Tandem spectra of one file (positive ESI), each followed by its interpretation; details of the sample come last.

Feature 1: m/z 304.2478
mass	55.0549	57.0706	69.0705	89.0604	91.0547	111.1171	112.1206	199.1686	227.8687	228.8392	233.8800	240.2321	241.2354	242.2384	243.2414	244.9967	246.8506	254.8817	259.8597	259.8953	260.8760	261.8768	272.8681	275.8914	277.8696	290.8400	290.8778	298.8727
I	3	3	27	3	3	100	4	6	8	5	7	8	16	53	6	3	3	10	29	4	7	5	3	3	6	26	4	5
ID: [M+NH4]+ of C16H30O4; best candidate, uncertain: 2,2,4-Trimethyl-1,3-pentadienol diisobutyrate, CC(C)C(=O)OCC(C)(C)C(OC(=O)C(C)C)C(C)C. Confidence 0.69. RT 1211 s.
Structure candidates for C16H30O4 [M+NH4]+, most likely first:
2,2,4-Trimethyl-1,3-pentadienol diisobutyrate, CC(C)C(=O)OCC(C)(C)C(OC(=O)C(C)C)C(C)C: 0.69
(3-butanoyloxy-2,2,4-trimethylpentyl) butanoate, CCCC(=O)OCC(C)(C)C(OC(=O)CCC)C(C)C: 0.05
something else: 0.26
Assigned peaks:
240.2321 C15H30NO+ (loss of CH2O2 + H2O)
111.1171 C8H15+
69.0705 C5H9+

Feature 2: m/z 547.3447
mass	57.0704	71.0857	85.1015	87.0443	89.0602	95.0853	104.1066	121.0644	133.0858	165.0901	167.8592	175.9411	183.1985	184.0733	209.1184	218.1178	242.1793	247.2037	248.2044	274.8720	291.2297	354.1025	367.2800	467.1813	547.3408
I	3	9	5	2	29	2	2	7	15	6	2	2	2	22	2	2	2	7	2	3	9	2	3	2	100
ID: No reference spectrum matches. No confident formula. Small ions: 133.0858 C6H13O3+, 95.0853 C7H11+, 89.0602 C4H9O2+, 87.0443 C4H7O2+, 85.1015 C6H13+, 71.0857 C5H11+, 57.0704 C4H9+. RT 1219 s.

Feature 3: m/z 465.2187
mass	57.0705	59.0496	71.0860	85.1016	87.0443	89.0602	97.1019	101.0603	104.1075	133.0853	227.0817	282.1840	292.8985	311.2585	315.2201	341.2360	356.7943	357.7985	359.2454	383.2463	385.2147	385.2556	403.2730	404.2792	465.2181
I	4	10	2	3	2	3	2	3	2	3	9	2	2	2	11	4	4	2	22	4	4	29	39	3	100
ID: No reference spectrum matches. No confident formula. Small ions: 104.1075 C5H14NO+, 101.0603 C5H9O2+, 89.0602 C4H9O2+, 87.0443 C4H7O2+, 85.1016 C6H13+, 71.0860 C5H11+, 59.0496 C3H7O+, 57.0705 C4H9+. RT 1220 s.

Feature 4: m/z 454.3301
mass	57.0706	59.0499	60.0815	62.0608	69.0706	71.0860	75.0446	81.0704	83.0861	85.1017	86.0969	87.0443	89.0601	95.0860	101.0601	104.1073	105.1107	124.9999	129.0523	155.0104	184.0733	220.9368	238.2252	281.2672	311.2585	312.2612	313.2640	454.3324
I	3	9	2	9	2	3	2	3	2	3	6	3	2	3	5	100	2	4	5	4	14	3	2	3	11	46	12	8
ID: Tentatively the lipid LPC O-14:0 (C22H48NO6P, [M+H]+). This scan alone may not settle the call. Confidence 0.58. RT 1224 s.
Assigned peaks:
454.3324 C22H49NO6P+ (precursor)
311.2585 C19H35O3+
184.0733 C5H15NO4P+
104.1073 C5H14NO+
101.0601 C5H9O2+
86.0969 C5H12N+
62.0608 C2H8NO+
59.0499 C3H7O+

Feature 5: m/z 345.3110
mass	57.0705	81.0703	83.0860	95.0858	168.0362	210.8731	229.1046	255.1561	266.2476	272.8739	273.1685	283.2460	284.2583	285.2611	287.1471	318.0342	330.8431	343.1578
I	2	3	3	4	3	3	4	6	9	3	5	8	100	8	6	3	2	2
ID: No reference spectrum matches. Tentative formulas, best first: C19H41N2O3+, score 0.35. RT 1241 s.

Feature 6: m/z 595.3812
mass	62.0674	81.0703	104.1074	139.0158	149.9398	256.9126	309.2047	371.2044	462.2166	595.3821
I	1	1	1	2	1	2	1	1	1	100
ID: The ion is C31H56NaO9+. Another ion of the same compound would help confirm this. RT 1242 s.

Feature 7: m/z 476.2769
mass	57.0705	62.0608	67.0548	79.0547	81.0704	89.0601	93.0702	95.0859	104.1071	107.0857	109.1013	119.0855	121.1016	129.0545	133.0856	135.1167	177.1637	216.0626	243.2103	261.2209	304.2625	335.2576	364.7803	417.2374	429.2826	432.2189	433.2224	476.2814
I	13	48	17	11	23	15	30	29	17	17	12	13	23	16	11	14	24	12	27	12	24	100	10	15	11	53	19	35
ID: The ion is C23H43NO7P+. Class: Glycerophospholipids. Confidence 1.00. RT 1254 s.
Assigned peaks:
476.2814 C23H43NO7P+ (precursor)
177.1637 C13H21+
135.1167 C10H15+
133.0856 C6H13O3+
129.0545 C6H9O3+
121.1016 C9H13+
119.0855 C9H11+
109.1013 C8H13+
107.0857 C8H11+
104.1071 C5H14NO+
95.0859 C7H11+
93.0702 C7H9+
89.0601 C4H9O2+
81.0704 C6H9+
79.0547 C6H7+
67.0548 C5H7+
62.0608 C2H8NO+
57.0705 C4H9+

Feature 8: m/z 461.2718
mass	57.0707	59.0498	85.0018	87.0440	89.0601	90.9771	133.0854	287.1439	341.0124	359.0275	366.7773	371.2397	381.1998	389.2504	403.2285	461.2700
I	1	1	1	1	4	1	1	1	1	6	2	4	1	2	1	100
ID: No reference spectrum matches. No confident formula. Small ions: 89.0601 C4H9O2+, 87.0440 C4H7O2+, 59.0498 C3H7O+. RT 1254 s.

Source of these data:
Sample origin: Bathymodiolus childressi
Acquired on: Q Exactive
Preparation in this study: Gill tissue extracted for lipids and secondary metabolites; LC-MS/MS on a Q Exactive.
Material: gill tissue
Title: Bathymodiolus comp
Keywords: metabolomics
